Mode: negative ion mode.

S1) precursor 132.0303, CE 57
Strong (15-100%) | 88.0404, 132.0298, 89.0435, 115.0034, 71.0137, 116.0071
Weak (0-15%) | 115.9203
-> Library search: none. Formula: undetermined. Precursor loses NH3 to 115.0034, CO2 to 88.0404. Observed at 9.1 min.

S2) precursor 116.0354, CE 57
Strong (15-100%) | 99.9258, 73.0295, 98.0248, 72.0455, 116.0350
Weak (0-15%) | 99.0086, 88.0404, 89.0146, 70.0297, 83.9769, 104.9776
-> Composition C4H6NO3-; not identified further. (p = 1.00). Observed at 11.2 min.
Peak assignments: 72.0455 C3H6NO- loss of CO2; 73.0295 C3H5O2- loss of HNCO; 88.0404 C3H6NO2- loss of CO; 98.0248 C4H4NO2- loss of H2O; 99.0086 C4H3O3- loss of NH3; 116.0350 C4H6NO3- (precursor)

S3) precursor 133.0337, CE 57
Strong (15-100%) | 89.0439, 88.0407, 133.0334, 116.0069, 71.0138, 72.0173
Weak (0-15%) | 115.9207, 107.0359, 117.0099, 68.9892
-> Composition C4H6NO4-; not identified further. What was isolated is the M+1 isotope of that ion. Observed at 9.2 min.

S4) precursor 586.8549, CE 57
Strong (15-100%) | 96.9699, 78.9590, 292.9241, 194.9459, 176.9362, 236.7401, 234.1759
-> Likely inorganic or metal-containing ion. (p = 0.80). Observed at 9.3 min.

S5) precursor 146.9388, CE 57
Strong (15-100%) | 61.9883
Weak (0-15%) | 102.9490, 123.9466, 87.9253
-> Likely inorganic or metal-containing ion. This scan alone may not settle the call. (p = 0.78) The spectrum may be mixed. Observed at 12.0 min.

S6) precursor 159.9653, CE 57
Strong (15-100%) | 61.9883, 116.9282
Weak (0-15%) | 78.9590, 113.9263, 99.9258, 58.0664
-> Probably not a sample metabolite as such: salt cluster ion, H3NO7P-. (p = 0.97). Observed at 9.9 min.

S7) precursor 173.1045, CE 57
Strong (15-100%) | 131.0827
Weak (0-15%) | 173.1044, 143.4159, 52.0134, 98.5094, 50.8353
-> Ion C6H13N4O2-, likely [M-H]- of C6H14N4O2; structure open. Class: Carboxylic acids and derivatives. This scan alone may not settle the call. (p = 0.91). Observed at 9.4 min.
Peak assignments: 131.0827 C5H11N2O2- loss of CH2N2; 173.1044 C6H13N4O2- (precursor)
Candidates for C6H14N4O2 [M-H]-, with the chance of each: Arginine, NC(N)=NCCCC(N)C(=O)O: 0.43; 3-amino-5-(diaminomethylideneamino)pentanoic acid, N=C(N)NCCC(N)CC(=O)O: 0.03; 5-(diaminomethylideneamino)-2-hydroxypentanamide, N=C(N)NCCCC(O)C(N)=O (in silico): 0.03; none of these: 0.51

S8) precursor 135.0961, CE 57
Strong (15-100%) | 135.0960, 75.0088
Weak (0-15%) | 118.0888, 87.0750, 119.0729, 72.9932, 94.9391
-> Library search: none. Formula: undetermined. Observed at 9.6 min.

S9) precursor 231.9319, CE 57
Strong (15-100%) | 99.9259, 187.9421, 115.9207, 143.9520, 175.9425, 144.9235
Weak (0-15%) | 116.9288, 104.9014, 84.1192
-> Likely inorganic or metal-containing ion. (p = 0.80). Observed at 12.0 min.

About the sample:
Source given for the study: Eggerthella lenta
Instrument: Thermo Q Exactive HF hybrid Orbitrap
Sample: time: 56; strain: 2243; arg group: HR
Project: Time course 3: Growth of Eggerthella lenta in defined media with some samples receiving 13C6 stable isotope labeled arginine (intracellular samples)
